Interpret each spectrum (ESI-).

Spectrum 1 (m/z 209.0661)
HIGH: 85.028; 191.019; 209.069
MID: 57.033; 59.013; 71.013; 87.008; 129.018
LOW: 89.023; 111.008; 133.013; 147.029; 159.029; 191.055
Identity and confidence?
No annotation. The spectrum may be mixed. Eluted at 1.3 min. CE 40.

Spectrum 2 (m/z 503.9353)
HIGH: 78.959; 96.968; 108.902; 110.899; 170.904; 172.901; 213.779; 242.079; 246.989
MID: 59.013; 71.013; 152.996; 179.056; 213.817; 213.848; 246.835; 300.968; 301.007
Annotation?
Reads as inorganic or metal-containing ion. Eluted at 1.3 min. CE 40.

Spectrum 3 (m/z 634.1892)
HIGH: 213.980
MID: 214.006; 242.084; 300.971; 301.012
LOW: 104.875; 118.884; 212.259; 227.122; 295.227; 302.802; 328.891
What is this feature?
Ranked ion formulas (unconfirmed): C18H41N3O17PS- 0.32. Eluted at 1.4 min. CE 40.

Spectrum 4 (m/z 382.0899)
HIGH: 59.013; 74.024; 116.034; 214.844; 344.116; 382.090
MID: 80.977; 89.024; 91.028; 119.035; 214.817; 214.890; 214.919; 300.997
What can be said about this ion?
Unknown. Eluted at 1.4 min. CE 40.

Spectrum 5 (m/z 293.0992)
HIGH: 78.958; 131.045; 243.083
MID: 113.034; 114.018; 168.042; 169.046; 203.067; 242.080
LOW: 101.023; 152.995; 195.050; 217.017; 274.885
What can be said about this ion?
Ion C10H17N2O8-, likely [M-H]- of C10H18N2O8; structure open. The spectrum may be mixed. Eluted at 1.3 min. CE 40.

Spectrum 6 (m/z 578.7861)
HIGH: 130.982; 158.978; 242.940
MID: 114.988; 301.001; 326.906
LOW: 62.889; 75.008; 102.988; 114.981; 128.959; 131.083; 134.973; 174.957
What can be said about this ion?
Reads as inorganic or metal-containing ion. Eluted at 1.2 min. CE 40.

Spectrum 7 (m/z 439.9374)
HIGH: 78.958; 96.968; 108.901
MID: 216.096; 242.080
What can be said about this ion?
Reads as inorganic or metal-containing ion. The spectrum may be mixed. Eluted at 1.3 min. CE 40.

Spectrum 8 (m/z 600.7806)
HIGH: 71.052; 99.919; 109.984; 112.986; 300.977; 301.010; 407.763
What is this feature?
Reads as inorganic or metal-containing ion. Eluted at 1.2 min. CE 40.

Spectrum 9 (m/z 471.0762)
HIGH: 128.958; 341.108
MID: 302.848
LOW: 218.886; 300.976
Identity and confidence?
No annotation. Eluted at 1.2 min. CE 40.

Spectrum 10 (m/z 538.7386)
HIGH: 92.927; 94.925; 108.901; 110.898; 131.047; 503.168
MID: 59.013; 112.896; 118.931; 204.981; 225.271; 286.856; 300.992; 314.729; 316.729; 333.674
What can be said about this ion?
Reads as inorganic or metal-containing ion. Eluted at 1.3 min. CE 40.

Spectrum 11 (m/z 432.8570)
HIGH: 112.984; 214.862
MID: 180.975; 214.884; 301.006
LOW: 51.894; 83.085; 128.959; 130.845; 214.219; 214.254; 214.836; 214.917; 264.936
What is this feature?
Reads as inorganic or metal-containing ion. Eluted at 1.2 min. CE 40.

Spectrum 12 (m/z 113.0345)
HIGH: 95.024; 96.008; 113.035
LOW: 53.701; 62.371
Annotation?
Ion C4H5N2O2-, likely [M-H]- of C4H6N2O2; structure open. Eluted at 1.3 min. CE 40.
Peak formulas, by exact mass: 95.024 = C4H3N2O- loss of H2O; 96.008 = C4H2NO2- loss of NH3; 113.035 = C4H5N2O2- (precursor)

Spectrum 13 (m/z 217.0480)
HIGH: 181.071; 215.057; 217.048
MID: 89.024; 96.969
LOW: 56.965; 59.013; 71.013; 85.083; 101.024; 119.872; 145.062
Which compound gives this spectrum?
[M+Cl]- of C6H14O6; a weak lead is Mannitol, OCC(O)C(O)C(O)C(O)CO or something close to it. Likely class: Organooxygen compounds. Eluted at 1.3 min. CE 40.
Ranked candidates for C6H14O6 [M+Cl]-: Mannitol, OCC(O)C(O)C(O)C(O)CO 52%; 2-(hydroxymethyl)pentane-1,2,3,4,5-pentol, OCC(O)C(O)C(O)(CO)CO 15%; something else 33%
Peak formulas, by exact mass: 59.013 = C2H3O2-; 71.013 = C3H3O2-; 89.024 = C3H5O3-; 96.969 = CH2ClO3-; 101.024 = C4H5O3-; 181.071 = C6H13O6- loss of HCl; 217.048 = C6H14ClO6- (precursor)

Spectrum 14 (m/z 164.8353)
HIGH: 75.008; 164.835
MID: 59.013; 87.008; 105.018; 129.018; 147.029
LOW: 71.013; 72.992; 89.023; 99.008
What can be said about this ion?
Reads as inorganic or metal-containing ion. A better scan would help confirm this. The spectrum may be mixed. Eluted at 1.3 min. CE 40.

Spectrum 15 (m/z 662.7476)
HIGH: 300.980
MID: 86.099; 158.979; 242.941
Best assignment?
Reads as inorganic or metal-containing ion. Eluted at 1.2 min. CE 40.

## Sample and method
Sample origin: Triticum aestivum
Acquired on: Thermo Q Exactive HF-X Orbitrap
Preparation in this study: Grains (100 mg) ground in liquid nitrogen, extracted with 80% methanol, diluted to 53% methanol. Hypersil Gold C18 column, 12-min gradient, Q Exactive HF-X, positive and negative polarity.
Material: grain
Method: negative polarity, C18
Extract: 80% methanol
Strain: Zhoumai 22
Run details: sample source: wheat grains
Project: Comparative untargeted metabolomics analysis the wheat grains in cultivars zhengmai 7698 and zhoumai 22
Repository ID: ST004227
